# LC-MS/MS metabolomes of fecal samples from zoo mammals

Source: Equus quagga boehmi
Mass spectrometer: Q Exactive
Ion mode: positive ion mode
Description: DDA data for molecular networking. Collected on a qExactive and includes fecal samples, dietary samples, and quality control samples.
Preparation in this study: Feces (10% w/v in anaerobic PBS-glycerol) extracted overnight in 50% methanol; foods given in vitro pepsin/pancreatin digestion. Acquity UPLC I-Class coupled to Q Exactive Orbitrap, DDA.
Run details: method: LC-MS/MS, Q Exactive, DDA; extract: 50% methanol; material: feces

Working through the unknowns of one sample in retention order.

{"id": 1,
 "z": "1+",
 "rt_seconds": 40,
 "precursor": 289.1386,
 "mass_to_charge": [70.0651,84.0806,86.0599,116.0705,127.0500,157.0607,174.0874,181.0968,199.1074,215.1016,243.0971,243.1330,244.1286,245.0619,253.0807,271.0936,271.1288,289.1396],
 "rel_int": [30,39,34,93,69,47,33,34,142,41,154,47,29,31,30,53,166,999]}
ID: Ion formula probably C12H21N2O6+. Estimated probability 0.85.
Fragment ions: m/z 70.0651 C4H8N+; m/z 84.0806 C5H10N+; m/z 86.0599 C4H8NO+; m/z 116.0705 C5H10NO2+; m/z 127.0500 C5H7N2O2+; m/z 157.0607 C6H9N2O3+; m/z 181.0968 C9H13N2O2+; m/z 199.1074 C9H15N2O3+; m/z 215.1016 C9H15N2O4+; m/z 243.0971 C10H15N2O5+; m/z 243.1330 C11H19N2O4+; m/z 271.1288 C12H19N2O5+; m/z 289.1396 C12H21N2O6+ precursor

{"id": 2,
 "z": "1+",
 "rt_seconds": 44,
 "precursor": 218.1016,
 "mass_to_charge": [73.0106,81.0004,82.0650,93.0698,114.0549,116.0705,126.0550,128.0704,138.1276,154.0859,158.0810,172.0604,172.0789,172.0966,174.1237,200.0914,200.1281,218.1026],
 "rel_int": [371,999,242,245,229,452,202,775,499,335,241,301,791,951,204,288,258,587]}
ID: Ion C9H16NO5+, likely [M+H]+ of C9H15NO5; structure open. Estimated probability 0.86.
Fragment ions: m/z 82.0650 C5H8N+; m/z 93.0698 C7H9+; m/z 114.0549 C5H8NO2+; m/z 116.0705 C5H10NO2+; m/z 126.0550 C6H8NO2+; m/z 128.0704 C6H10NO2+; m/z 154.0859 C8H12NO2+; m/z 158.0810 C7H12NO3+; m/z 172.0604 C7H10NO4+; m/z 172.0966 C8H14NO3+; m/z 200.0914 C9H14NO4+; m/z 218.1026 C9H16NO5+ precursor

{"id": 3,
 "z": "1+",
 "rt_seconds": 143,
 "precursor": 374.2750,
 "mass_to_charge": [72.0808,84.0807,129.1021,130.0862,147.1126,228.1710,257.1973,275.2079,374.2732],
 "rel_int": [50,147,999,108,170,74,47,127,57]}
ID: [M+H]+ of C17H35N5O4; a weak lead is lysylvalyllysine, CC(C)C(NC(=O)C(N)CCCCN)C(=O)NC(CCCCN)C(=O)O or something close to it. Likely class: Polypeptides. Estimated probability 0.60.
Fragment ions: m/z 72.0808 C4H10N+; m/z 84.0807 C5H10N+; m/z 129.1021 C6H13N2O+; m/z 130.0862 C6H12NO2+; m/z 147.1126 C6H15N2O2+; m/z 228.1710 C11H22N3O2+; m/z 257.1973 C12H25N4O2+; m/z 275.2079 C12H27N4O3+; m/z 374.2732 C17H36N5O4+ precursor
Chance of each structure for C17H35N5O4 [M+H]+: lysylvalyllysine, CC(C)C(NC(=O)C(N)CCCCN)C(=O)NC(CCCCN)C(=O)O 0.60; other 0.40

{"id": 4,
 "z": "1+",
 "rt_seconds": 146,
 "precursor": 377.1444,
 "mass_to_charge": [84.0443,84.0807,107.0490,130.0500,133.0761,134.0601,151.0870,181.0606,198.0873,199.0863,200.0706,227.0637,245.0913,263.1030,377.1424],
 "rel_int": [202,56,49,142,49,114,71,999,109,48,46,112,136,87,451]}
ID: Low-mass fragments fit 151.0870 C8H11N2O+, 130.0500 C5H8NO3+, 84.0807 C5H10N+, 84.0443 C4H6NO+. Possible markers: 84.0443 (glutamate or glutamine fragment). Ranked ion formulas (unconfirmed): C17H21N4O6+ 0.34.

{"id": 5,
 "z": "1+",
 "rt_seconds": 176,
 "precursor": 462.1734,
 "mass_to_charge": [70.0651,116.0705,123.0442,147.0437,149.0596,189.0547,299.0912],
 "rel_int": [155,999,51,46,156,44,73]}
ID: Ion formula probably C23H28NO9+. Estimated probability 0.58.
Fragment ions: m/z 70.0651 C4H8N+; m/z 116.0705 C5H10NO2+; m/z 123.0442 C7H7O2+; m/z 147.0437 C9H7O2+; m/z 149.0596 C9H9O2+; m/z 189.0547 C11H9O3+; m/z 299.0912 C17H15O5+

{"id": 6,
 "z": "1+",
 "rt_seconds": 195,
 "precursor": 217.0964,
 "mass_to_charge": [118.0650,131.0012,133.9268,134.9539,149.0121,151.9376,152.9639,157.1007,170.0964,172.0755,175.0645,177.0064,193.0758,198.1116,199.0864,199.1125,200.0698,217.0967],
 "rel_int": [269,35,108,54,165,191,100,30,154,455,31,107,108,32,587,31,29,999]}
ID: Ion C12H13N2O2+, likely [M+H]+ of C12H12N2O2; structure open. Estimated probability 0.77.
Fragment ions: m/z 118.0650 C8H8N+; m/z 172.0755 C11H10NO+; m/z 199.0864 C12H11N2O+; m/z 200.0698 C12H10NO2+; m/z 217.0967 C12H13N2O2+ precursor
Chance of each structure for C12H12N2O2 [M+H]+: 2-amino-5-(4-amino-3-hydroxyphenyl)phenol, Nc1ccc(-c2ccc(N)c(O)c2)cc1O 0.22; other 0.78

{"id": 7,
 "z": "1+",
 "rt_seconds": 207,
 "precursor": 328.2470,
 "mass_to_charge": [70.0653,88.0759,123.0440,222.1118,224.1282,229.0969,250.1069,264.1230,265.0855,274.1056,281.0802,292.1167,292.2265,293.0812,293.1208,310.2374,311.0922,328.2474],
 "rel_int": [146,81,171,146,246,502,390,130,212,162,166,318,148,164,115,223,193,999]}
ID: Ion formula C18H34NO4+; adduct and structure open. A better scan would help confirm this.

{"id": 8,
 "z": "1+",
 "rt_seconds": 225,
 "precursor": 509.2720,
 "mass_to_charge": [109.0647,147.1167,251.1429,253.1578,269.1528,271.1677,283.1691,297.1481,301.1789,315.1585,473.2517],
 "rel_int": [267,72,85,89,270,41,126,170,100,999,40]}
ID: Low-mass fragments fit 147.1167 C11H15+, 109.0647 C7H9O+.

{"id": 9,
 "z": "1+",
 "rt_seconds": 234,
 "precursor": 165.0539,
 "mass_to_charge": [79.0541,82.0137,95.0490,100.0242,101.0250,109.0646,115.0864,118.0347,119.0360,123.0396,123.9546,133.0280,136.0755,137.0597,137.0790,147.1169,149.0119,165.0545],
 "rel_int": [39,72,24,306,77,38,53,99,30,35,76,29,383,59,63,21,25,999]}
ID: Ion formula C9H9O3+; adduct and structure open. Another ion of the same compound would help confirm this.

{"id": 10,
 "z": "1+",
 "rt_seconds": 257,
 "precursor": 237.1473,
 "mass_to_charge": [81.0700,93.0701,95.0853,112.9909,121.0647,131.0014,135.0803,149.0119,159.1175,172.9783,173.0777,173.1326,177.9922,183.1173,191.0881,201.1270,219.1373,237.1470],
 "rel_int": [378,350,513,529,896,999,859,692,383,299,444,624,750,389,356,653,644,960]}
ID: Ion formula probably C14H21O3+. Estimated probability 0.53.
Fragment ions: m/z 81.0700 C6H9+; m/z 93.0701 C7H9+; m/z 95.0853 C7H11+; m/z 121.0647 C8H9O+; m/z 135.0803 C9H11O+; m/z 159.1175 C12H15+; m/z 173.1326 C13H17+; m/z 183.1173 C14H15+; m/z 201.1270 C14H17O+; m/z 219.1373 C14H19O2+; m/z 237.1470 C14H21O3+ precursor

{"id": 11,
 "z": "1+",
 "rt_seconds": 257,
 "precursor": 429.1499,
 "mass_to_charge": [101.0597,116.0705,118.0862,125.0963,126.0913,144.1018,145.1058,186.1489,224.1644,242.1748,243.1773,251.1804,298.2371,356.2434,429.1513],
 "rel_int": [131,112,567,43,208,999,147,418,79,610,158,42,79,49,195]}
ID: Low-mass fragments fit 144.1018 C7H14NO2+, 126.0913 C7H12NO+, 118.0862 C5H12NO2+, 116.0705 C5H10NO2+, 101.0597 C5H9O2+. Ranked ion formulas (unconfirmed): C19H29N2O5S2+ 0.09.

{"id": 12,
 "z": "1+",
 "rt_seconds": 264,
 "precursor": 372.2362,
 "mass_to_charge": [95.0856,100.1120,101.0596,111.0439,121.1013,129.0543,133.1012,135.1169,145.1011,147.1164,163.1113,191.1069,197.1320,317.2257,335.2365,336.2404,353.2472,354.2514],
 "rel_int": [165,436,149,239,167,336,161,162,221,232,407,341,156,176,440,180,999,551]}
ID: Ion C19H34NO6+, likely [M+H]+ of C19H33NO6; structure open. A better scan would help confirm this. Estimated probability 0.76.
Fragment ions: m/z 95.0856 C7H11+; m/z 100.1120 C6H14N+; m/z 101.0596 C5H9O2+; m/z 111.0439 C6H7O2+; m/z 121.1013 C9H13+; m/z 129.0543 C6H9O3+; m/z 133.1012 C10H13+; m/z 135.1169 C10H15+; m/z 145.1011 C11H13+; m/z 147.1164 C11H15+; m/z 163.1113 C11H15O+; m/z 191.1069 C12H15O2+; m/z 197.1320 C15H17+

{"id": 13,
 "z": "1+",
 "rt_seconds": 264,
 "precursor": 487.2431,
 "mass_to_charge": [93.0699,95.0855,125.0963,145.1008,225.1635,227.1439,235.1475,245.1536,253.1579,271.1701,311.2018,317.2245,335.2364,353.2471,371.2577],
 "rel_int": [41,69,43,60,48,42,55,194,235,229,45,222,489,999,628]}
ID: Low-mass fragments fit 145.1008 C11H13+, 95.0855 C7H11+.

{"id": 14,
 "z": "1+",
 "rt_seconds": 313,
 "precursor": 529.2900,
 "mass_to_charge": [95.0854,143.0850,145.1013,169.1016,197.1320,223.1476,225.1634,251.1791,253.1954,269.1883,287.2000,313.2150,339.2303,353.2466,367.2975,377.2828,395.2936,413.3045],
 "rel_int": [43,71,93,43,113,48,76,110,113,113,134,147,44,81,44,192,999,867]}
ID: Ion formula probably C27H46O8P+.

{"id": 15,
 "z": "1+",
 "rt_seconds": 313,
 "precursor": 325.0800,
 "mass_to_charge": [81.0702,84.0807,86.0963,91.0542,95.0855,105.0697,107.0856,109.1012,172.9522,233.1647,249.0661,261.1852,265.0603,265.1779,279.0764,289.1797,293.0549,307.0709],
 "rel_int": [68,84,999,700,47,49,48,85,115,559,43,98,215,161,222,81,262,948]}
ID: Ion formula probably C17H13N2O5+. Estimated probability 0.66.
Fragment ions: m/z 91.0542 C7H7+; m/z 249.0661 C15H9N2O2+; m/z 265.0603 C15H9N2O3+; m/z 279.0764 C16H11N2O3+; m/z 293.0549 C16H9N2O4+; m/z 307.0709 C17H11N2O4+

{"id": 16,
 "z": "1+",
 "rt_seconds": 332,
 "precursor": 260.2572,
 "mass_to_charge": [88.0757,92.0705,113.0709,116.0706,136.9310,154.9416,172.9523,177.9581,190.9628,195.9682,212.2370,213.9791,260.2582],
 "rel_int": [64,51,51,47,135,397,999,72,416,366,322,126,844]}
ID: Ion formula probably C15H34NO2+. Much of the strong signal is not assigned to this ion.

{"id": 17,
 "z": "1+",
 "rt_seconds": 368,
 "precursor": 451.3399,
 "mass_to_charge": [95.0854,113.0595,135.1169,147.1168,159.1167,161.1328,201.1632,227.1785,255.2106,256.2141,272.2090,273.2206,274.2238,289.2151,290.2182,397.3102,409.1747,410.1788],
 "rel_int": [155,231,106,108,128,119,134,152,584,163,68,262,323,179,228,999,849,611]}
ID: Ion formula C27H47O5+; adduct and structure open. Much of the strong signal is not assigned to this ion.

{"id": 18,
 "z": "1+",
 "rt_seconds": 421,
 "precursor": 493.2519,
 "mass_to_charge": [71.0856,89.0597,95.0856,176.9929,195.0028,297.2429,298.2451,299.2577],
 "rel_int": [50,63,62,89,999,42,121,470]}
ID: Probably LPG 15:0, C21H43O9P, as [M+Na]+. Estimated probability 0.90.
Fragment ions: m/z 71.0856 C5H11+; m/z 89.0597 C4H9O2+; m/z 95.0856 C7H11+; m/z 176.9929 C3H7NaO5P+; m/z 195.0028 C3H9NaO6P+; m/z 297.2429 C18H33O3+; m/z 299.2577 C18H35O3+

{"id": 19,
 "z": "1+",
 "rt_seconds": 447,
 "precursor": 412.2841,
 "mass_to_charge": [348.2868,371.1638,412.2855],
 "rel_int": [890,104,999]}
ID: Ion C21H43NNaO3S+, likely [M+Na]+ of C21H43NO3S; structure open. Another ion of the same compound would help confirm this. Estimated probability 0.89.
Fragment ions: m/z 348.2868 C20H39NNaO2+; m/z 412.2855 C21H43NNaO3S+ precursor

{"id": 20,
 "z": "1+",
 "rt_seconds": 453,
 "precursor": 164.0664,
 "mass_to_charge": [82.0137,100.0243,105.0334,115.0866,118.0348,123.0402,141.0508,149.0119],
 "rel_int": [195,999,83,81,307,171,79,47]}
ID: Likely magnesium adduct ion: MgC6H10N3O+. Estimated probability 0.56.

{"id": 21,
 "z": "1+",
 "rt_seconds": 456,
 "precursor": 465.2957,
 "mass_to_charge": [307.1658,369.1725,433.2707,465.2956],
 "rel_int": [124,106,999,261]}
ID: Neutral losses: CH4O to 433.2707. Ranked ion formulas (unconfirmed): C23H46O7P+ 0.85; C25H41N2O6+ 0.08. If right, neutral C23H45O7P, [M+H]+. Assuming C23H46O7P+: assigned ions: 433.2707 C22H42O6P+, 307.1658 C14H28O5P+.

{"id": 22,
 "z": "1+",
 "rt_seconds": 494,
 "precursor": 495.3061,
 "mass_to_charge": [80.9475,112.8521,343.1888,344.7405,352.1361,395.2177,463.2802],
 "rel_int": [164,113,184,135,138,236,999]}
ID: Ranked ion formulas (unconfirmed): C24H48O8P+ 0.27.

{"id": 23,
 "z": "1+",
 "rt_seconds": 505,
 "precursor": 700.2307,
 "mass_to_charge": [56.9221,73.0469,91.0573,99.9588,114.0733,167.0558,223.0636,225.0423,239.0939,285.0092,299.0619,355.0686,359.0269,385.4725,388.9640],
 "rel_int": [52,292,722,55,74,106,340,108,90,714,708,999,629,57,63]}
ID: Reads as siloxane background ion. Estimated probability 0.95.

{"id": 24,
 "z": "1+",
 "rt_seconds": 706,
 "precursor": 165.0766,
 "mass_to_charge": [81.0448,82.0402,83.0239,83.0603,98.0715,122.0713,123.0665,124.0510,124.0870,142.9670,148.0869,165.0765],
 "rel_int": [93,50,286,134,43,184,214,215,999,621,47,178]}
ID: Ion formula probably C7H9N4O+.

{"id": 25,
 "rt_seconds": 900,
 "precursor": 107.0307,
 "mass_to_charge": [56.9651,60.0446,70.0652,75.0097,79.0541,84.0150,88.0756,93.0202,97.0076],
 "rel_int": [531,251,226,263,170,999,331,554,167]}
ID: No annotation.
